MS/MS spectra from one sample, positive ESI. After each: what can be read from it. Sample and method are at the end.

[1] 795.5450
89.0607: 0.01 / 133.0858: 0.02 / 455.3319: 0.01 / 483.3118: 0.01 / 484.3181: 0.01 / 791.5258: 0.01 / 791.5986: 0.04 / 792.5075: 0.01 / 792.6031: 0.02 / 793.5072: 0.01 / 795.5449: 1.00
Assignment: Ion formula probably C39H80NaO14+. This ion alone may not settle the call. RT = 6.5 min

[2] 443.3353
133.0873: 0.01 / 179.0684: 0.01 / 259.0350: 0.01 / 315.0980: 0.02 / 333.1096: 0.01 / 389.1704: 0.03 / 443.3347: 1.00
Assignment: Ion formula probably C23H48NaO6+. This ion alone may not settle the call. RT = 6.6 min

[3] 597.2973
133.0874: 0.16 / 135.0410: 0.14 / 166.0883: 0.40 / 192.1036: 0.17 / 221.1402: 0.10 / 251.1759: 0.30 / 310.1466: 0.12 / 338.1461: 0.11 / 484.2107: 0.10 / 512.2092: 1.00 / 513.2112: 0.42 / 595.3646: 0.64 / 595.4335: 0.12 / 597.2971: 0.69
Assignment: Ion formula probably C36H41N2O6+. This scan alone may not settle the call. RT = 6.3 min

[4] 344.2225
84.0813: 0.02 "C5H10N+" / 86.0965: 0.09 "C5H12N+" / 98.0979: 0.02 / 105.0332: 0.09 "C7H5O+" / 112.0757: 0.03 "C6H10NO+" / 135.0438: 0.33 "C8H7O2+" / 136.0485: 0.03 / 163.0753: 0.55 "C10H11O2+ (C11H19NO lost)" / 164.0787: 0.06 / 222.1862: 0.03 "C14H24NO+ (C7H6O2 lost)" / 344.2223: 1.00 "C21H30NO3+ precursor"
Assignment: Tentatively Piperolein B, O=C(CCCCCCC=Cc1ccc2c(c1)OCO2)N1CCCCC1 (C21H29NO3, [M+H]+). Class: Benzodioxoles. This scan alone may not settle the call. RT = 6.1 min.
Structure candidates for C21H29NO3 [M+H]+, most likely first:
- 54% Piperolein B, O=C(CCCCCCC=Cc1ccc2c(c1)OCO2)N1CCCCC1
- 46% not listed

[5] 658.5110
85.1012: 0.03 "C6H13+" / 87.0435: 0.02 "C4H7O2+" / 89.0604: 0.17 "C4H9O2+" / 113.1320: 0.02 "C8H17+" / 117.0921: 0.02 "C6H13O2+" / 133.0867: 0.19 "C6H13O3+" / 177.1121: 0.11 "C8H17O4+" / 183.2121: 0.03 / 221.1402: 0.03 / 355.2834: 0.11 "C21H39O4+" / 356.2860: 0.02 / 641.4812: 0.21 / 642.4909: 0.08 / 658.5095: 1.00 "C33H72NO11+ precursor"
Assignment: Ion formula C33H72NO11+; adduct and structure open. RT = 6.6 min

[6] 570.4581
85.1006: 0.07 "C6H13+" / 89.0602: 0.17 "C4H9O2+" / 99.1164: 0.03 "C7H15+" / 113.1336: 0.05 / 133.0863: 0.15 "C6H13O3+" / 134.0907: 0.03 / 177.1139: 0.08 / 271.2661: 0.03 / 315.2885: 0.05 / 371.2272: 0.06 "C16H35O9+ (C13H29N lost)" / 553.4310: 0.49 "C29H61O9+ (NH3 lost)" / 554.4369: 0.17 / 555.4313: 0.06 / 570.4571: 1.00 "C29H64NO9+ precursor"
Assignment: Ion formula probably C29H64NO9+. The call may need more than this one scan. RT = 6.5 min.
Structure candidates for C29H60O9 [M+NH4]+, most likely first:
- 26% CCCCCCCCCCCCCOCCOCCOCCOCCOCCOCCOCCOCCO
- 6% CC(C)CCCCCCCCCCOCCOCCOCCOCCOCCOCCOCCOCCO
- 68% not listed

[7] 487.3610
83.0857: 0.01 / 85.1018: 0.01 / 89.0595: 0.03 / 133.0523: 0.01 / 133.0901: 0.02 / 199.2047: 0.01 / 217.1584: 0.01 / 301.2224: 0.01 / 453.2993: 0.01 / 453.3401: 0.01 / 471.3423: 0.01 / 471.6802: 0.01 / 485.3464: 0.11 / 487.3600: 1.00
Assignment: Ion formula probably C25H52NaO7+. This ion alone may not settle the call. RT = 6.4 min

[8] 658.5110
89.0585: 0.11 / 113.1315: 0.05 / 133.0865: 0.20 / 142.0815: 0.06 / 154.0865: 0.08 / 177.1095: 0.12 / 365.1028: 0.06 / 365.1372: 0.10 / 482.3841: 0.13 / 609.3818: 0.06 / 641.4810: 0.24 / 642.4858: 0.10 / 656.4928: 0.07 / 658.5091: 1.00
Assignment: Ion formula probably C33H72NO11+. RT = 6.4 min

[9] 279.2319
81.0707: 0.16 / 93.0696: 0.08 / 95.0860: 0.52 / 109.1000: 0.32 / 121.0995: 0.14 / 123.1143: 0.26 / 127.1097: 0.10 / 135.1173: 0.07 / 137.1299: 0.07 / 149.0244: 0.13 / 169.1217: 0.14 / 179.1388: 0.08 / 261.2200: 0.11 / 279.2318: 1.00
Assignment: Ion formula C18H31O2+; adduct and structure open. RT = 6.2 min

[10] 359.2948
81.0698: 0.05 "C6H9+" / 109.1017: 0.05 "C8H13+" / 121.1006: 0.07 "C9H13+" / 135.1172: 0.11 "C10H15+" / 149.1327: 0.15 "C11H17+" / 163.0757: 0.05 "C10H11O2+ (C14H28 lost)" / 163.1481: 0.09 "C12H19+ (C12H20O2 lost)" / 177.1636: 0.06 "C13H21+ (C11H18O2 lost)" / 195.1385: 0.11 "C12H19O2+ (C12H20 lost)" / 209.1532: 0.08 "C13H21O2+ (C11H18 lost)" / 249.1840: 0.07 / 323.2719: 0.10 / 341.2843: 0.12 "C24H37O+ (H2O lost)" / 359.2960: 1.00 "C24H39O2+ precursor"
Assignment: Tentatively Lithocholic acid, CC(CCC(=O)O)C1CCC2C3CCC4CC(O)CCC4(C)C3CCC12C (C24H40O3, [M+H-H2O]+). Class: Steroids and steroid derivatives. RT = 6.2 min.
Structure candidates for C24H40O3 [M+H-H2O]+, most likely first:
- 53% Lithocholic acid, CC(CCC(=O)O)C1CCC2C3CCC4CC(O)CCC4(C)C3CCC12C
- 4% CC(CCC(=O)O)C1CCC2C3CCC4(O)CCCCC4(C)C3CCC12C
- 4% CC(CCC(=O)O)C1CCC2C3CCC4CCCC(O)C4(C)C3CCC12C
- 39% not listed

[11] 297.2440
81.0698: 0.07 "C6H9+" / 83.0867: 0.08 / 95.0860: 0.06 "C7H11+" / 97.1014: 0.06 "C7H13+" / 121.1007: 0.08 "C9H13+ (C9H20O3 lost)" / 123.1172: 0.07 "C9H15+ (C9H18O3 lost)" / 135.1161: 0.11 "C10H15+ (C8H18O3 lost)" / 153.1280: 0.35 "C10H17O+ (C8H16O2 lost)" / 183.1380: 0.15 "C11H19O2+ (C7H14O lost)" / 233.2274: 0.12 "C17H29+ (CH2O2 + H2O lost)" / 251.2388: 0.18 / 261.2209: 0.09 "C18H29O+ (2 H2O lost)" / 279.2325: 1.00 "C18H31O2+ (H2O lost)" / 280.2354: 0.24
Assignment: Likely formula C18H32O3 ([M+H]+, ion C18H33O3+). RT = 6.3 min

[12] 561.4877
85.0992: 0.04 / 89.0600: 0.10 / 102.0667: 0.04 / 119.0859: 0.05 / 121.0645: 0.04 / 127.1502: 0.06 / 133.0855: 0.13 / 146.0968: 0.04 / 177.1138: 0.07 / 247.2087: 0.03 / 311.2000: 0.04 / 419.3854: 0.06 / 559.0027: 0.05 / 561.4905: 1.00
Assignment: Ion formula probably C36H65O4+. RT = 6.1 min

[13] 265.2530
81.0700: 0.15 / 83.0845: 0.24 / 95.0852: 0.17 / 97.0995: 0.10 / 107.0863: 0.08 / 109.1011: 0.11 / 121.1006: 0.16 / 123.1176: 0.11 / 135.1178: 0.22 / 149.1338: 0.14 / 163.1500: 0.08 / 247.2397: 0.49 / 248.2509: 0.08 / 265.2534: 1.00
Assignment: Ion formula C18H33O+; adduct and structure open. RT = 6.4 min

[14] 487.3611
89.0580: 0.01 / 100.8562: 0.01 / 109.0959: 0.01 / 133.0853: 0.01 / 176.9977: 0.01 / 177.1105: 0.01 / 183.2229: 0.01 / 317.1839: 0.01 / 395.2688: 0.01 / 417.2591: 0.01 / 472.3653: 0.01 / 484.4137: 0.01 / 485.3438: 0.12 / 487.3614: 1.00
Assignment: Ion formula probably C25H52NaO7+. This ion alone may not settle the call. RT = 6.5 min

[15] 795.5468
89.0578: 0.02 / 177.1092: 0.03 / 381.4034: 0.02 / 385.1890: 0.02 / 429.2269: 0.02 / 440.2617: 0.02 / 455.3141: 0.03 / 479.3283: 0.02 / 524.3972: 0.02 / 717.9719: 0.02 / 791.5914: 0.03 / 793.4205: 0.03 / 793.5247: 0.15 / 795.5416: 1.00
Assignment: Ion formula probably C39H80NaO14+. This ion alone may not settle the call. RT = 6.3 min

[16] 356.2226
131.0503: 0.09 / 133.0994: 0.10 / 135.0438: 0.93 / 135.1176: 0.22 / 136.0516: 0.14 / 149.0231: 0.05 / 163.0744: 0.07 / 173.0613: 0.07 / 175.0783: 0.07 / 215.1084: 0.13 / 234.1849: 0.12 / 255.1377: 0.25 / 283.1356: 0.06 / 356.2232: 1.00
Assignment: Formula candidates: C22H30NO3+ (score 0.66, explains 39%). Top candidate: [M+H]+ of C22H29NO3. Under C22H30NO3+: assigned ions: 255.1377 C17H19O2+, 234.1849 C15H24NO+, 149.0231 C8H5O3+, 135.1176 C10H15+, 135.0438 C8H7O2+. RT = 6.1 min

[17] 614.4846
85.1017: 0.05 "C6H13+" / 89.0602: 0.22 "C4H9O2+" / 117.0920: 0.03 "C6H13O2+" / 133.0859: 0.23 "C6H13O3+" / 134.0887: 0.03 / 177.1124: 0.09 "C8H17O4+" / 221.1365: 0.02 / 271.2653: 0.02 / 315.2920: 0.02 / 325.1999: 0.03 / 597.4580: 0.26 "C31H65O10+ (NH3 lost)" / 598.4615: 0.10 / 599.4587: 0.02 / 614.4847: 1.00 "C31H68NO10+ precursor"
Assignment: [M+NH4]+ of C31H64O10; a weak lead is CCCCCCCCCCCCCOCCOCCOCCOCCOCCOCCOCCOCCOCCO or something close to it. Class: Organooxygen compounds. RT = 6.6 min.
Structure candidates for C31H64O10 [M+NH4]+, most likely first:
- 37% CCCCCCCCCCCCCOCCOCCOCCOCCOCCOCCOCCOCCOCCO
- 6% CC(C)CCCCCCCCCCOCCOCCOCCOCCOCCOCCOCCOCCOCCO
- 4% CCCCCCCCCCC(C)COCCOCCOCCOCCOCCOCCOCCOCCOCCO
- 53% not listed

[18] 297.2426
81.0695: 0.04 / 95.0850: 0.07 "C7H11+" / 109.1010: 0.05 "C8H13+ (C10H20O3 lost)" / 121.1036: 0.04 / 141.1248: 0.08 / 169.1597: 0.16 "C11H21O+ (C7H12O2 lost)" / 183.1380: 1.00 "C11H19O2+ (C7H14O lost)" / 184.1414: 0.11 / 251.2366: 0.35 "C17H31O+ (CH2O2 lost)" / 252.2410: 0.08 / 261.2298: 0.04 / 279.2313: 0.26 "C18H31O2+ (H2O lost)" / 280.2352: 0.05 / 297.2430: 0.06 "C18H33O3+ precursor"
Assignment: Likely formula C18H32O3 ([M+H]+, ion C18H33O3+). RT = 6.3 min

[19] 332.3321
87.0439: 0.01 / 88.9795: 0.01 / 91.0552: 0.16 "C7H7+" / 92.0715: 0.01 / 105.0357: 0.03 / 135.1182: 0.01 / 149.0590: 0.27 / 150.0635: 0.04 / 151.0968: 0.01 / 240.2682: 0.27 "C16H34N+ (C7H8 lost)" / 241.2748: 0.04 / 242.2745: 0.01 / 272.1796: 0.02 / 332.3320: 1.00 "C23H42N+ precursor"
Assignment: Ion formula C23H42N+; adduct and structure open. This scan alone may not settle the call. RT = 6.3 min

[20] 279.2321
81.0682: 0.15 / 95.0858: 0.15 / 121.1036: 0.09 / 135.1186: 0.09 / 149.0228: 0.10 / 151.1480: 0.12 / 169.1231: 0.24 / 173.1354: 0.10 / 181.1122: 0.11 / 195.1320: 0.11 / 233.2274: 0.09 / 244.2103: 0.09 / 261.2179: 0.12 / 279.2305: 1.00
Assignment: Ion formula C18H31O2+; adduct and structure open. RT = 6.2 min

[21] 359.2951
81.0693: 0.13 "C6H9+" / 95.0850: 0.17 "C7H11+" / 109.1018: 0.11 "C8H13+" / 121.1010: 0.19 "C9H13+" / 135.1174: 0.28 "C10H15+" / 149.1324: 0.31 "C11H17+" / 163.1480: 0.15 "C12H19+ (C12H20O2 lost)" / 177.1645: 0.12 "C13H21+ (C11H18O2 lost)" / 195.1385: 0.14 "C12H19O2+ (C12H20 lost)" / 249.1856: 0.12 "C16H25O2+ (C8H14 lost)" / 263.2014: 0.12 "C17H27O2+ (C7H12 lost)" / 323.2742: 0.11 "C24H35+ (2 H2O lost)" / 341.2842: 0.11 "C24H37O+ (H2O lost)" / 359.2950: 1.00 "C24H39O2+ precursor"
Assignment: Tentatively Lithocholic acid, CC(CCC(=O)O)C1CCC2C3CCC4CC(O)CCC4(C)C3CCC12C (C24H40O3, [M+H-H2O]+). Class: Steroids and steroid derivatives. RT = 6.2 min.
Structure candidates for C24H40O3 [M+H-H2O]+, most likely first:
- 59% Lithocholic acid, CC(CCC(=O)O)C1CCC2C3CCC4CC(O)CCC4(C)C3CCC12C
- 4% CC(CCC(=O)O)C1CCC2C3CCC4CCCC(O)C4(C)C3CCC12C
- 3% 7alpha-Hydroxy-5beta-cholan-24-oic Acid, CC(CCC(=O)O)C1CCC2C3C(O)CC4CCCCC4(C)C3CCC12C
- 34% not listed

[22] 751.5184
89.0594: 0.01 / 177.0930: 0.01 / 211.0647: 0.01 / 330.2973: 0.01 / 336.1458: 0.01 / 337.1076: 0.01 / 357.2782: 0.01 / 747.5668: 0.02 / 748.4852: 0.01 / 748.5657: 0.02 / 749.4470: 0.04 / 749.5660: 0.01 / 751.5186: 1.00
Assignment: Ion formula probably C37H76NaO13+. This ion alone may not settle the call. RT = 6.4 min

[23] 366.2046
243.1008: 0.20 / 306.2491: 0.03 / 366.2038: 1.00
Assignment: Ion formula C21H29NNaO3+; adduct and structure open. This ion alone may not settle the call. RT = 6.1 min

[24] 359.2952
81.0689: 0.08 / 95.0851: 0.11 "C7H11+" / 109.1012: 0.11 "C8H13+" / 121.1010: 0.13 "C9H13+" / 135.1170: 0.25 "C10H15+" / 149.1332: 0.22 "C11H17+" / 163.1481: 0.13 "C12H19+ (C12H20O2 lost)" / 177.1649: 0.09 "C13H21+ (C11H18O2 lost)" / 195.1390: 0.14 "C12H19O2+ (C12H20 lost)" / 245.2274: 0.08 "C18H29+ (C6H10O2 lost)" / 249.1841: 0.14 / 323.2752: 0.10 / 341.2854: 0.12 "C24H37O+ (H2O lost)" / 359.2948: 1.00 "C24H39O2+ precursor"
Assignment: Tentatively Lithocholic acid, CC(CCC(=O)O)C1CCC2C3CCC4CC(O)CCC4(C)C3CCC12C (C24H40O3, [M+H-H2O]+). RT = 6.1 min.
Structure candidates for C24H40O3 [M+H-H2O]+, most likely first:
- 53% Lithocholic acid, CC(CCC(=O)O)C1CCC2C3CCC4CC(O)CCC4(C)C3CCC12C
- 4% CC(CCC(=O)O)C1CCC2C3CCC4(O)CCCCC4(C)C3CCC12C
- 4% CC(CCC(=O)O)C1CCC2C3CCC4CCCC(O)C4(C)C3CCC12C
- 39% not listed

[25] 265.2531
81.0691: 0.10 "C6H9+ (C12H24O lost)" / 83.0845: 0.07 / 95.0854: 0.10 "C7H11+ (C11H22O lost)" / 97.1016: 0.07 "C7H13+ (C11H20O lost)" / 109.1003: 0.10 / 111.1176: 0.07 "C8H15+ (C10H18O lost)" / 121.1013: 0.07 "C9H13+ (C9H20O lost)" / 123.1179: 0.06 "C9H15+ (C9H18O lost)" / 135.1167: 0.08 "C10H15+ (C8H18O lost)" / 149.1314: 0.10 / 163.1467: 0.05 / 247.2422: 0.31 "C18H31+ (H2O lost)" / 248.2467: 0.05 / 265.2529: 1.00 "C18H33O+ precursor"
Assignment: Ion formula C18H33O+; adduct and structure open. This scan alone may not settle the call. RT = 6.4 min

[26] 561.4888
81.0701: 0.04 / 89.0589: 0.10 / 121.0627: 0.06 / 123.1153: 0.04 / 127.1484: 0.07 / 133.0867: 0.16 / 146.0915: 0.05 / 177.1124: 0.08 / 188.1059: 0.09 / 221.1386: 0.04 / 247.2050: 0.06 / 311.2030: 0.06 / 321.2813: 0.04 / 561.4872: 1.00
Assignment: Ion formula probably C36H65O4+. RT = 6.1 min

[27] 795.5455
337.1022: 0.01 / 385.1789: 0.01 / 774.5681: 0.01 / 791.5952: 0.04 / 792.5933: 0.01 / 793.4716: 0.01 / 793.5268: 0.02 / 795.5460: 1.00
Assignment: Ion formula probably C39H80NaO14+. This ion alone may not settle the call. RT = 6.5 min

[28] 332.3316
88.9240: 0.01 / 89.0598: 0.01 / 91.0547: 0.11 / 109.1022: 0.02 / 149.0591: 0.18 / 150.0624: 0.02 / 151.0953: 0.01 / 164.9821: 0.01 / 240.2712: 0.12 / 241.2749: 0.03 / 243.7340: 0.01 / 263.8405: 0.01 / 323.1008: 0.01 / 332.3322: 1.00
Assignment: Ion formula C23H42N+; adduct and structure open. This scan alone may not settle the call. RT = 6.3 min

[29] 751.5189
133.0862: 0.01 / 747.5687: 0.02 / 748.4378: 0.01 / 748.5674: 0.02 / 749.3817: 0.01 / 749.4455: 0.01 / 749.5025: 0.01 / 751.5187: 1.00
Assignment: Ion formula probably C37H76NaO13+. This ion alone may not settle the call. RT = 6.5 min

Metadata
Species: Homo sapiens
MS platform: maXis
Study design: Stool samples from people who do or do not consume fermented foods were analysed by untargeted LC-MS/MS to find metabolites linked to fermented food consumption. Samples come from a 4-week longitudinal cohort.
Material: feces
Title: Danone fermentation study
